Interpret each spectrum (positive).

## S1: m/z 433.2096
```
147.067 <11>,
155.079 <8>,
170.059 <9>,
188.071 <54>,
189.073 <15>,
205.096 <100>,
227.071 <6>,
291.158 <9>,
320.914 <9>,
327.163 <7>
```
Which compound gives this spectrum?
Ion C21H29N4O6+, likely [M+H]+ of C21H28N4O6; structure open. A better scan would help confirm this. Eluted at 84 s.
Fragment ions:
327.163 = C14H23N4O5+
227.071 = C14H11O3+
205.096 = C11H13N2O2+
188.071 = C11H10NO2+
170.059 = C11H8NO+
147.067 = C7H7N4+

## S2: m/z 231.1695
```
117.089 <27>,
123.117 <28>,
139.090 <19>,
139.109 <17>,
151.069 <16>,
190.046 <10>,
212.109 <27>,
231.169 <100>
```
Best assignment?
Ion formula probably C11H23N2O3+. A better scan would help confirm this. Eluted at 84 s.

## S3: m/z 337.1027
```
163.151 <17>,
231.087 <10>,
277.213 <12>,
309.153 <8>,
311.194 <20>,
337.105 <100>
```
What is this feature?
Ion formula probably C18H18NaO5+. Another ion of the same compound would help confirm this. Eluted at 89 s.

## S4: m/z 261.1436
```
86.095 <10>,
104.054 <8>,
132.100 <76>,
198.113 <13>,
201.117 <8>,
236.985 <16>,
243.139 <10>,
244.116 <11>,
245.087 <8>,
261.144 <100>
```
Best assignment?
[M+H]+ of C11H20N2O5; a weak lead is gamma-Glutamylleucine, CC(C)CC(NC(=O)CCC(N)C(=O)O)C(=O)O or something close to it. Likely class: Carboxylic acids and derivatives. A better scan would help confirm this. Eluted at 98 s.
Fragment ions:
261.144 = precursor
244.116 = C11H18NO5+ loss of NH3
198.113 = C10H16NO3+ loss of CH5NO2
132.100 = C6H14NO2+
86.095 = C5H12N+
Ranked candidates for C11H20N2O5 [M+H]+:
gamma-Glu-Ile, CCC(C)C(NC(=O)CCC(N)C(=O)O)C(=O)O, p=0.30
gamma-Glutamylleucine, CC(C)CC(NC(=O)CCC(N)C(=O)O)C(=O)O, p=0.24
2-[[(4S)-4-amino-4-carboxybutanoyl]amino]hexanoic acid, CCCCC(NC(=O)CCC(N)C(=O)O)C(=O)O, p=0.09
not listed, p=0.37

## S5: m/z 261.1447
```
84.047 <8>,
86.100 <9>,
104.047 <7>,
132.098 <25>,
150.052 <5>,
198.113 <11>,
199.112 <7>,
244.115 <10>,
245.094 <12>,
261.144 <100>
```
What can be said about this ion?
The ion is C11H21N2O5+. Eluted at 99 s.

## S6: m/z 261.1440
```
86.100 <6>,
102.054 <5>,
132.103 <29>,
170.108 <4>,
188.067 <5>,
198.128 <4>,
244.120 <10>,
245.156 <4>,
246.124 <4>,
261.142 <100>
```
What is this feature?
[M+H]+ of C11H20N2O5; a weak lead is gamma-Glutamylleucine, CC(C)CC(NC(=O)CCC(N)C(=O)O)C(=O)O or something close to it. Likely class: Carboxylic acids and derivatives. Eluted at 89 s.
Fragment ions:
261.142 = precursor
132.103 = C6H14NO2+
102.054 = C4H8NO2+
Ranked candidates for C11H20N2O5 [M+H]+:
gamma-Glutamylleucine, CC(C)CC(NC(=O)CCC(N)C(=O)O)C(=O)O, p=0.38
gamma-Glu-Ile, CCC(C)C(NC(=O)CCC(N)C(=O)O)C(=O)O, p=0.16
Glu-Leu, CC(C)CC(NC(=O)C(N)CCC(=O)O)C(=O)O, p=0.10
2-[[(4S)-4-amino-4-carboxybutanoyl]amino]hexanoic acid, CCCCC(NC(=O)CCC(N)C(=O)O)C(=O)O, p=0.04
not listed, p=0.32

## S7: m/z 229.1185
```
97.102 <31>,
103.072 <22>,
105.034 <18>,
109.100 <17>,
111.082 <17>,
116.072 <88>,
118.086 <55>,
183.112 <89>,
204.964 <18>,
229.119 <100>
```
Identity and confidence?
The ion is C10H17N2O4+. A better scan would help confirm this. Eluted at 83 s.

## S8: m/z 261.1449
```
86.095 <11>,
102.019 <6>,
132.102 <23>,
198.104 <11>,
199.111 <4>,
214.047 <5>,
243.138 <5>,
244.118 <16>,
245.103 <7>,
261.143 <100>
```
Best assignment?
[M+H]+ of C11H20N2O5; a weak lead is gamma-Glutamylleucine, CC(C)CC(NC(=O)CCC(N)C(=O)O)C(=O)O or something close to it. Eluted at 102 s.

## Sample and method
Species: Homo sapiens
Instrument: maXis
Preparation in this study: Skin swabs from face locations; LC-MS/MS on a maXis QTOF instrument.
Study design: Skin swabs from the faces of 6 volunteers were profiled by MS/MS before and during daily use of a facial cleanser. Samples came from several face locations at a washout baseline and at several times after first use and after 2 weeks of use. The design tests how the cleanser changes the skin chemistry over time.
This injection: treatment: Colgate facial cleanser; time: day 14, 4 hours after use; material: facial skin swab
Study: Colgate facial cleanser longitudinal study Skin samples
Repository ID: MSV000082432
